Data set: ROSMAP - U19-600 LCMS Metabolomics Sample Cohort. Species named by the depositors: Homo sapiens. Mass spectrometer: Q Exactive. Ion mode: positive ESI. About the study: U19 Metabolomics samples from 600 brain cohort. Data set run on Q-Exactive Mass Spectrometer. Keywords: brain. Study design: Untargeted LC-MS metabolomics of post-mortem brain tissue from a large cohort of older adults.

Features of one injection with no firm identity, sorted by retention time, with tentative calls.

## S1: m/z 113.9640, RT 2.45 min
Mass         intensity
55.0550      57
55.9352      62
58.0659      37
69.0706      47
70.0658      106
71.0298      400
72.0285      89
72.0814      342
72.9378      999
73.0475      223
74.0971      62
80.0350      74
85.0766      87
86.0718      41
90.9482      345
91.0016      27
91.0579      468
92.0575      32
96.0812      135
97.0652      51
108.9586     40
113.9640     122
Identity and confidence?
Likely iron adduct ion: FeC2H4NO+.

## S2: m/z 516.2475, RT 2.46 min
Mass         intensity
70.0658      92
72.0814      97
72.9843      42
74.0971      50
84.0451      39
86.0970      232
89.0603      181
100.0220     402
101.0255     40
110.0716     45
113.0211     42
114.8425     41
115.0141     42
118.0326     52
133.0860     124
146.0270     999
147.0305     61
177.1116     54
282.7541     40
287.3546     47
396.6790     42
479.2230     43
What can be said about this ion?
Fragments with one fitting formula: 133.0860 C6H13O3+, 89.0603 C4H9O2+, 86.0970 C5H12N+. No confident formula. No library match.

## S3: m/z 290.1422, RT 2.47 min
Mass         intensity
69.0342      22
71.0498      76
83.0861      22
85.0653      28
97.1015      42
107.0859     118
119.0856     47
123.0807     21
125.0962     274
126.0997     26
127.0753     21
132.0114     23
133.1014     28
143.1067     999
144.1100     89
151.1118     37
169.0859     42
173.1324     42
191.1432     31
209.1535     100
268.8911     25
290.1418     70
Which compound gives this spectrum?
Tentative formulas, best first: C13H24NO4S+ (76% of fragment height). If right, neutral C13H23NO4S, [M+H]+. If C13H24NO4S+: peaks explained: 209.1535 C13H21O2+, 169.0859 C9H13O3+, 143.1067 C8H15O2+, 125.0962 C8H13O+, 119.0856 C9H11+, 107.0859 C8H11+, 97.1015 C7H13+, 71.0498 C4H7O+. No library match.

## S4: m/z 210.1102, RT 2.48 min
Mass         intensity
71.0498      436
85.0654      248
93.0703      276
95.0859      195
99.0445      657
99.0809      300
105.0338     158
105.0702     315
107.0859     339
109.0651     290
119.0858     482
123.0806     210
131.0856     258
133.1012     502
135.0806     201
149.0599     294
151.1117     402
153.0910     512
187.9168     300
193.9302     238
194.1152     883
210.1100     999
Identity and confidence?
Ion formula probably C9H17NNaO3+. This ion alone may not settle the call.
Peak assignments: 71.0498 C4H7O+ | 85.0654 C5H9O+ | 93.0703 C7H9+ | 95.0859 C7H11+ | 99.0445 C5H7O2+ | 99.0809 C6H11O+ | 105.0338 C7H5O+ | 105.0702 C8H9+ | 107.0859 C8H11+ | 109.0651 C7H9O+ | 119.0858 C9H11+ loss of H6NNaO3 | 123.0806 C8H11O+ loss of CH6NNaO2 | 135.0806 C9H11O+ loss of H6NNaO2 | 153.0910 C9H13O2+ loss of H4NNaO | 210.1100 C9H17NNaO3+ precursor

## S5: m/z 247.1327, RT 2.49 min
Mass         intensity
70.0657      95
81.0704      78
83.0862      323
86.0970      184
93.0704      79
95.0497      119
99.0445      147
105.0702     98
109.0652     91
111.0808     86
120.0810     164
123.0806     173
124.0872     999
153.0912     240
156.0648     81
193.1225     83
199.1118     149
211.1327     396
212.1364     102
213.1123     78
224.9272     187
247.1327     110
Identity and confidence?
Fragments with one fitting formula: 153.0912 C9H13O2+, 124.0872 C6H10N3+, 123.0806 C8H11O+, 111.0808 C7H11O+, 109.0652 C7H9O+, 105.0702 C8H9+, 99.0445 C5H7O2+, 95.0497 C6H7O+, 93.0704 C7H9+, 86.0970 C5H12N+, 83.0862 C6H11+, 81.0704 C6H9+. No confident formula. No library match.

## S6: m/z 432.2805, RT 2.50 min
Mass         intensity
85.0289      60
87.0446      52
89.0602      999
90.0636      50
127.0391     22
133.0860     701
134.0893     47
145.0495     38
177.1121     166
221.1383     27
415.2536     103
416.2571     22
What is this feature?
Likely Nonaethylene glycol, OCCOCCOCCOCCOCCOCCOCCOCCOCCO (C18H38O10, [M+NH4]+). Class: Organooxygen compounds.
Peak assignments: 85.0289 C4H5O2+ | 87.0446 C4H7O2+ | 89.0602 C4H9O2+ | 133.0860 C6H13O3+ | 177.1121 C8H17O4+ | 415.2536 C18H39O10+ loss of NH3
Structure candidates for C18H38O10 [M+NH4]+, most likely first: Nonaethylene glycol, OCCOCCOCCOCCOCCOCCOCCOCCOCCO: 0.87 | other: 0.13

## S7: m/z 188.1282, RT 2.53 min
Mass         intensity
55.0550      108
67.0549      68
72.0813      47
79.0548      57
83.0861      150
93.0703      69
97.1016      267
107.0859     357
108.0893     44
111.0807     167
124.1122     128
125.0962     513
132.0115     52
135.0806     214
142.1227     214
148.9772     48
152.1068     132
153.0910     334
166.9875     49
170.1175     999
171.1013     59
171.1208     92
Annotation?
Tentatively 9-amino-9-oxononanoic acid, NC(=O)CCCCCCCC(=O)O (C9H17NO3, [M+H]+).
Peak assignments: 55.0550 C4H7+ | 67.0549 C5H7+ | 72.0813 C4H10N+ | 79.0548 C6H7+ | 83.0861 C6H11+ | 93.0703 C7H9+ loss of C2H9NO3 | 97.1016 C7H13+ loss of C2H5NO3 | 107.0859 C8H11+ loss of CH7NO3 | 111.0807 C7H11O+ loss of C2H7NO2 | 124.1122 C8H14N+ loss of CH2O2 + H2O | 125.0962 C8H13O+ loss of CH5NO2 | 135.0806 C9H11O+ loss of 2 H2O + NH3 | 142.1227 C8H16NO+ loss of CH2O2 | 152.1068 C9H14NO+ loss of 2 H2O | 153.0910 C9H13O2+ loss of H2O + NH3 | 170.1175 C9H16NO2+ loss of H2O | 171.1013 C9H15O3+ loss of NH3
Structure candidates for C9H17NO3 [M+H]+, most likely first: 9-amino-9-oxononanoic acid, NC(=O)CCCCCCCC(=O)O: 0.51 | 8-amino-7-oxononanoic acid, CC(N)C(=O)CCCCCC(=O)O: 0.07 | 8-amino-2-methyl-8-oxooctanoic acid, CC(CCCCCC(N)=O)C(=O)O: 0.05 | other: 0.37

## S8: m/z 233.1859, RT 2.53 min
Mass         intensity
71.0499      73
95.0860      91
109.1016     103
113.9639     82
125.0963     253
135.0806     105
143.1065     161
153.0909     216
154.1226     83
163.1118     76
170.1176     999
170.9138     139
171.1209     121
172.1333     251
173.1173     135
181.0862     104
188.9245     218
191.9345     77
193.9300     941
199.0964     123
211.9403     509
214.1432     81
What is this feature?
Ion formula probably C11H25N2O3+. This ion alone may not settle the call. Some main peaks are unassigned, so the spectrum may be mixed.

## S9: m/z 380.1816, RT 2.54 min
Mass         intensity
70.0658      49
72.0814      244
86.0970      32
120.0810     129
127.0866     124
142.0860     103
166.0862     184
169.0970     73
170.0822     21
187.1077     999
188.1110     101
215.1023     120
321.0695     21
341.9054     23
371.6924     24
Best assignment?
[M+H]+ of C18H25N3O6; a weak lead is Asp-Val-Phe, CC(C)C(NC(=O)C(N)CC(=O)O)C(=O)NC(Cc1ccccc1)C(=O)O or something close to it. Class: Polypeptides.
Peak assignments: 70.0658 C4H8N+ | 72.0814 C4H10N+ | 120.0810 C8H10N+ | 127.0866 C6H11N2O+ | 142.0860 C7H12NO2+ | 166.0862 C9H12NO2+ | 169.0970 C8H13N2O2+ | 187.1077 C8H15N2O3+ | 215.1023 C9H15N2O4+
Structure candidates for C18H25N3O6 [M+H]+, most likely first: Asp-Val-Phe, CC(C)C(NC(=O)C(N)CC(=O)O)C(=O)NC(Cc1ccccc1)C(=O)O: 0.68 | other: 0.32

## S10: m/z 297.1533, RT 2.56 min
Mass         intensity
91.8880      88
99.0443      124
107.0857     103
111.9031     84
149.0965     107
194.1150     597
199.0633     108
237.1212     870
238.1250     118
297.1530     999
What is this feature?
Fragments with one fitting formula: 149.0965 C10H13O+, 107.0857 C8H11+, 99.0443 C5H7O2+. Tentative formulas, best first: C11H22N4NaO4+ (68% of fragment height). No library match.

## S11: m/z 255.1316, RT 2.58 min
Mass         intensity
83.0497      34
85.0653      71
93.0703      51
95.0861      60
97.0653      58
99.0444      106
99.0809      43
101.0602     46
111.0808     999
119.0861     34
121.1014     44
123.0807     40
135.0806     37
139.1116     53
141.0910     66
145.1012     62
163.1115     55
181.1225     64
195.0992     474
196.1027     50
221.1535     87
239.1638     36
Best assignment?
Fragments with one fitting formula: 141.0910 C8H13O2+, 111.0808 C7H11O+, 99.0444 C5H7O2+, 97.0653 C6H9O+, 95.0861 C7H11+, 85.0653 C5H9O+. No confident formula. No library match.

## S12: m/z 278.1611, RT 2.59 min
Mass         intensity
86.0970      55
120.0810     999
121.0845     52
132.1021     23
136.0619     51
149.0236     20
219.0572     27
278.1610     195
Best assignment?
Tentative formulas, best first: C13H20N5O2+ (77% of fragment height). If right, neutral C13H19N5O2, [M+H]+. If C13H20N5O2+: fragments: 136.0619 C5H6N5+, 120.0810 C8H10N+, 86.0970 C5H12N+. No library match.

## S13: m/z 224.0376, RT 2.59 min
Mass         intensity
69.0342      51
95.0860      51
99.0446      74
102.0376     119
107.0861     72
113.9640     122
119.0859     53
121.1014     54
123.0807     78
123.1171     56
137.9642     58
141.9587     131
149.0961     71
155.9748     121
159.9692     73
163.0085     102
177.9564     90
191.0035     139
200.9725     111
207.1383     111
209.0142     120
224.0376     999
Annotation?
Ion formula probably C10H10NO3S+.
Peak assignments: 69.0342 C4H5O+ | 99.0446 C5H7O2+ | 113.9640 C3NO2S+ | 141.9587 C4NO3S+ loss of C6H10 | 163.0085 C8H5NOS+• | 191.0035 C9H5NO2S+• | 209.0142 C9H7NO3S+• | 224.0376 C10H10NO3S+ precursor

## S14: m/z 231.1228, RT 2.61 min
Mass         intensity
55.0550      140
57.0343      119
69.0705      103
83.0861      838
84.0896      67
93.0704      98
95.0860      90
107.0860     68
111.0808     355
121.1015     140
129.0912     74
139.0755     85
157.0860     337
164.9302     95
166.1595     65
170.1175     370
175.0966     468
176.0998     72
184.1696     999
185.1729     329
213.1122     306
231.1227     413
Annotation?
Ion C11H19O5+, likely [M+H]+ of C11H18O5; structure open.
Peak assignments: 55.0550 C4H7+ | 57.0343 C3H5O+ | 69.0705 C5H9+ | 83.0861 C6H11+ | 93.0704 C7H9+ | 95.0860 C7H11+ | 107.0860 C8H11+ | 111.0808 C7H11O+ | 121.1015 C9H13+ | 129.0912 C7H13O2+ | 139.0755 C8H11O2+ loss of C3H8O3 | 157.0860 C8H13O3+ loss of C3H6O2 | 175.0966 C8H15O4+ loss of C3H4O | 213.1122 C11H17O4+ loss of H2O | 231.1227 C11H19O5+ precursor
Structure candidates for C11H18O5 [M+H]+, most likely first: 8-(oxiran-2-ylmethoxy)-8-oxooctanoic acid, O=C(O)CCCCCCC(=O)OCC1CO1: 0.23 | other: 0.77

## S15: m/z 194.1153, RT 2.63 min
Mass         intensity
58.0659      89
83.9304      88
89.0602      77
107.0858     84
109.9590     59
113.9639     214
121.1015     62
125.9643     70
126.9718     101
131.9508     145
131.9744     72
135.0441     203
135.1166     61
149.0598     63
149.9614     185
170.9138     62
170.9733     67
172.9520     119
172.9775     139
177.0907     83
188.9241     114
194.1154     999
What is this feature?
Reads as inorganic or metal-containing ion. A better scan would help confirm this.

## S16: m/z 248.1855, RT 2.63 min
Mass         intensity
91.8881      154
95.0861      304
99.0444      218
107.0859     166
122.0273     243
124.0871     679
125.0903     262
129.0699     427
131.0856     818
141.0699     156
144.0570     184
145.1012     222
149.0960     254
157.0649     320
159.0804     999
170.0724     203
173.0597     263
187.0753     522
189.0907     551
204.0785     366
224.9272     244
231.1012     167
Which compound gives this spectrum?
Ion formula C12H26NO4+; adduct and structure open. This ion alone may not settle the call. Some main peaks are unassigned, so the spectrum may be mixed.

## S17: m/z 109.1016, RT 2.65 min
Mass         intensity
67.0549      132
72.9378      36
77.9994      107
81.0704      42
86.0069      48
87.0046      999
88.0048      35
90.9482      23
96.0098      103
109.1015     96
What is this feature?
Ion formula C8H13+; adduct and structure open. A better scan would help confirm this. Some main peaks are unassigned, so the spectrum may be mixed.

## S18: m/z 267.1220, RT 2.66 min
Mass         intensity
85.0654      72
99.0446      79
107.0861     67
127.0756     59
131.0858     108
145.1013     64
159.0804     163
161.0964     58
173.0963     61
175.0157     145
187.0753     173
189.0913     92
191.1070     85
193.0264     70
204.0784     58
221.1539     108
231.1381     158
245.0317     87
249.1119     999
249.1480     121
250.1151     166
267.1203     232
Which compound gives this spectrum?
Ion C14H19O5+, likely [M+H]+ of C14H18O5; structure open.
Peak assignments: 85.0654 C5H9O+ | 99.0446 C5H7O2+ | 107.0861 C8H11+ | 127.0756 C7H11O2+ | 131.0858 C10H11+ | 145.1013 C11H13+ | 159.0804 C11H11O+ | 161.0964 C11H13O+ | 173.0963 C12H13O+ loss of C2H6O4 | 187.0753 C12H11O2+ loss of C2H8O3 | 189.0913 C12H13O2+ loss of C2H6O3 | 191.1070 C12H15O2+ loss of C2H4O3 | 249.1119 C14H17O4+ loss of H2O | 267.1203 C14H19O5+ precursor

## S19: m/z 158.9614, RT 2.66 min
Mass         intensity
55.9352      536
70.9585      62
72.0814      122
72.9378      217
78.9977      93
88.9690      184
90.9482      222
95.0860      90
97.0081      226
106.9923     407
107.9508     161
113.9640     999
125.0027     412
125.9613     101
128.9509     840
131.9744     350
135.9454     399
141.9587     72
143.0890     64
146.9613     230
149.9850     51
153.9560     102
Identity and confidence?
Reads as inorganic or metal-containing ion.

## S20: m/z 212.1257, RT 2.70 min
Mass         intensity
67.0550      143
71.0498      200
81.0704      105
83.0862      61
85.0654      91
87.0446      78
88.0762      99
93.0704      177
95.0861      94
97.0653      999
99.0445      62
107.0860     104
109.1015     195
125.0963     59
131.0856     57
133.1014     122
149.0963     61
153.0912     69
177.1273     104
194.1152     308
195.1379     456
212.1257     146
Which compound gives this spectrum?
Neutral losses: H2O to 194.1152. Fragments with one fitting formula: 88.0762 C4H10NO+, 87.0446 C4H7O2+, 85.0654 C5H9O+. No confident formula. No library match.

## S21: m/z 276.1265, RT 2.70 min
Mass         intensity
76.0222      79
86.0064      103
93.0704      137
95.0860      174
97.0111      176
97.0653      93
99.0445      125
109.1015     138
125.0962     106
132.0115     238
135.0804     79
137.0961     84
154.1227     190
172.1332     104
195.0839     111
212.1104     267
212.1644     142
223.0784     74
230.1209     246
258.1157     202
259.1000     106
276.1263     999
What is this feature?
Tentatively 2-(7-carboxyheptyl)-1,3-thiazolidine-4-carboxylic acid, O=C(O)CCCCCCCC1NC(C(=O)O)CS1 (C12H21NO4S, [M+H]+). Class: Carboxylic acids and derivatives.
Peak assignments: 76.0222 C2H6NS+ | 86.0064 C3H4NS+ | 93.0704 C7H9+ | 95.0860 C7H11+ | 97.0111 C5H5S+ | 97.0653 C6H9O+ | 99.0445 C5H7O2+ | 109.1015 C8H13+ | 125.0962 C8H13O+ | 132.0115 C4H6NO2S+ | 135.0804 C9H11O+ | 137.0961 C9H13O+ | 154.1227 C9H16NO+ | 172.1332 C9H18NO2+ | 195.0839 C11H15OS+ loss of CH7NO3 | 212.1104 C11H18NOS+ loss of CH2O2 + H2O | 212.1644 C12H22NO2+ loss of O2S | 223.0784 C12H15O2S+ loss of 2 H2O + NH3 | 230.1209 C11H20NO2S+ loss of CH2O2 | 258.1157 C12H20NO3S+ loss of H2O | 259.1000 C12H19O4S+ loss of NH3 | 276.1263 C12H22NO4S+ precursor
Structure candidates for C12H21NO4S [M+H]+, most likely first: 2-(7-carboxyheptyl)-1,3-thiazolidine-4-carboxylic acid, O=C(O)CCCCCCCC1NC(C(=O)O)CS1: 0.66 | other: 0.34

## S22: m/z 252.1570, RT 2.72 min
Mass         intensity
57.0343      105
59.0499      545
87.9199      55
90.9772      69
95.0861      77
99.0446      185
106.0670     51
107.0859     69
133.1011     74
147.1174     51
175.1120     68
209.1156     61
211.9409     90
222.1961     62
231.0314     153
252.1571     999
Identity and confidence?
Fragments with one fitting formula: 99.0446 C5H7O2+, 95.0861 C7H11+. No confident formula. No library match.
